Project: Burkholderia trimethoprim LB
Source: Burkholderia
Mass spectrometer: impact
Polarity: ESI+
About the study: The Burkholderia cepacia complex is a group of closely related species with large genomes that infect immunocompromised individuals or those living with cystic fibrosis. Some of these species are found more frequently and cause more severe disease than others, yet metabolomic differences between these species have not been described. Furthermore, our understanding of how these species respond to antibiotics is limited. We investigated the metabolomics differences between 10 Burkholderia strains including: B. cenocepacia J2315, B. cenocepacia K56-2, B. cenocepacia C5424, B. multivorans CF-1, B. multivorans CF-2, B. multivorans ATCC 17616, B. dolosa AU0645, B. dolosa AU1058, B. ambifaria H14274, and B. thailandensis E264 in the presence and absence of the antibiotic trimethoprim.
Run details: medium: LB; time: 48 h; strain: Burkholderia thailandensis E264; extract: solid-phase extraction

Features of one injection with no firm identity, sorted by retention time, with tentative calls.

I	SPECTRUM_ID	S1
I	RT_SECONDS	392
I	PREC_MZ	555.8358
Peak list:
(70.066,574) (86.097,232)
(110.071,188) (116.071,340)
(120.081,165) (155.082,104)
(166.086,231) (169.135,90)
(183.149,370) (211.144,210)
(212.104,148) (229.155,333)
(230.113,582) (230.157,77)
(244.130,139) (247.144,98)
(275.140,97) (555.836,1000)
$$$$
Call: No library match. Formula: undetermined. Low-mass fragments fit 116.071 C5H10NO2+, 86.097 C5H12N+, 70.066 C4H8N+. Often a marker: 86.097 (leucine or isoleucine immonium), 70.066 (proline immonium); isomers are possible.

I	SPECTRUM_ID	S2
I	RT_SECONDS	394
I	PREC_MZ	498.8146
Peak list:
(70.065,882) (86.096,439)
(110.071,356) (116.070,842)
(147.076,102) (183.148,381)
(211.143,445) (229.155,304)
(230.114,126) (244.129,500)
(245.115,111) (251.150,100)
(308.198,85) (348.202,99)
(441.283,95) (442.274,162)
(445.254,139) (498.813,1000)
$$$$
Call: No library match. Formula: undetermined. Low-mass fragments fit 147.076 C5H11N2O3+, 116.070 C5H10NO2+, 86.096 C5H12N+, 70.065 C4H8N+. Often a marker: 86.096 (leucine or isoleucine immonium), 70.065 (proline immonium); isomers are possible.

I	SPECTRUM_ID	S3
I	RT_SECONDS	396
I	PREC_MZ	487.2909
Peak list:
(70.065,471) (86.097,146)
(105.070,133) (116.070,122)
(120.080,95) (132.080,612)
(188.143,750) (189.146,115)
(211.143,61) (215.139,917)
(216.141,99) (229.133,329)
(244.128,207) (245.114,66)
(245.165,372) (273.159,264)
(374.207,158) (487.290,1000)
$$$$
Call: C26H39N4O5+; most likely C26H38N4O5 as [M+H]+. No structure assigned. A better scan would help confirm this.

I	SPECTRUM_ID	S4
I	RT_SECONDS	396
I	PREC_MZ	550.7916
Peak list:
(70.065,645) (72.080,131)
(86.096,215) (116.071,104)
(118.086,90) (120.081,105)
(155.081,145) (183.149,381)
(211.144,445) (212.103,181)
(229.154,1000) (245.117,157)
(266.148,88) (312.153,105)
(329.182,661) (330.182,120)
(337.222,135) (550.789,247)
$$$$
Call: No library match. Formula: undetermined. Low-mass fragments fit 118.086 C5H12NO2+, 116.071 C5H10NO2+, 86.096 C5H12N+, 72.080 C4H10N+, 70.065 C4H8N+. Often a marker: 86.096 (leucine or isoleucine immonium), 70.065 (proline immonium); isomers are possible.

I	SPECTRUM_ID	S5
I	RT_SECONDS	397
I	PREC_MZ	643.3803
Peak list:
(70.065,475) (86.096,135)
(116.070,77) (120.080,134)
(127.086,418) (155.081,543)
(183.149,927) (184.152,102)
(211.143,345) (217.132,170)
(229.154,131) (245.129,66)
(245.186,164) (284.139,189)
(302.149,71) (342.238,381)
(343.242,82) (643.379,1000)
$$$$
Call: Assigned ions: 342.238 C17H32N3O4+, 155.081 C7H11N2O2+, 127.086 C6H11N2O+, 70.065 C4H8N+. Tentatively CCC(C)C(NC(=O)C1CCCN1C(=O)C(Cc1ccccc1)NC(=O)C1CCCN1C(=O)CN)C(=O)NC(CC(C)C)C(=O)O or a related isomer (C33H50N6O7, [M+H]+). Likely class: Polypeptides.
Chance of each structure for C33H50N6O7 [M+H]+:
- CCC(C)C(NC(=O)C(NC(=O)C1CCCN1C(=O)C(Cc1ccccc1)NC(=O)C1CCCN1C(=O)CN)C(C)CC)C(=O)O (20%)
- CCC(C)C(NC(=O)C1CCCN1C(=O)C(Cc1ccccc1)NC(=O)C1CCCN1C(=O)CN)C(=O)NC(CC(C)C)C(=O)O (8%)
- something else (72%)

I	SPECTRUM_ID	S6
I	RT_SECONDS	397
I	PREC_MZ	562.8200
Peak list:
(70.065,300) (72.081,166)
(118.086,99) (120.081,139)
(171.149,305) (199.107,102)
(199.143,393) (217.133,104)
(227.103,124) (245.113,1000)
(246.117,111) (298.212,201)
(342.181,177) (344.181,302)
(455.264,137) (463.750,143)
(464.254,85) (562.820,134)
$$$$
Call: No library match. Formula: undetermined. Low-mass fragments fit 118.086 C5H12NO2+, 72.081 C4H10N+, 70.065 C4H8N+. Often a marker: 70.065 (proline immonium); isomers are possible.

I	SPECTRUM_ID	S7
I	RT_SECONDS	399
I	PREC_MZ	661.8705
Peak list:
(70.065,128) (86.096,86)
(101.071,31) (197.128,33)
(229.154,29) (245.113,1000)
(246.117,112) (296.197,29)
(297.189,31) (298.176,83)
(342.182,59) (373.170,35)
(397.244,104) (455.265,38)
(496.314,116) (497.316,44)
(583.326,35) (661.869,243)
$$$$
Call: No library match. Formula: undetermined. Low-mass fragments fit 86.096 C5H12N+, 70.065 C4H8N+.

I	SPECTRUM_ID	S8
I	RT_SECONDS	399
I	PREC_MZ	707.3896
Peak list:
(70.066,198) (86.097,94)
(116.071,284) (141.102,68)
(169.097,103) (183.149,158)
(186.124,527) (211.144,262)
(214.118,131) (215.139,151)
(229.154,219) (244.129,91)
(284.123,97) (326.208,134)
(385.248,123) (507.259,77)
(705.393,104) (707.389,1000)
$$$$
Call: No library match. Formula: undetermined. Low-mass fragments fit 116.071 C5H10NO2+, 86.097 C5H12N+, 70.066 C4H8N+. Often a marker: 86.097 (leucine or isoleucine immonium), 70.066 (proline immonium); isomers are possible.
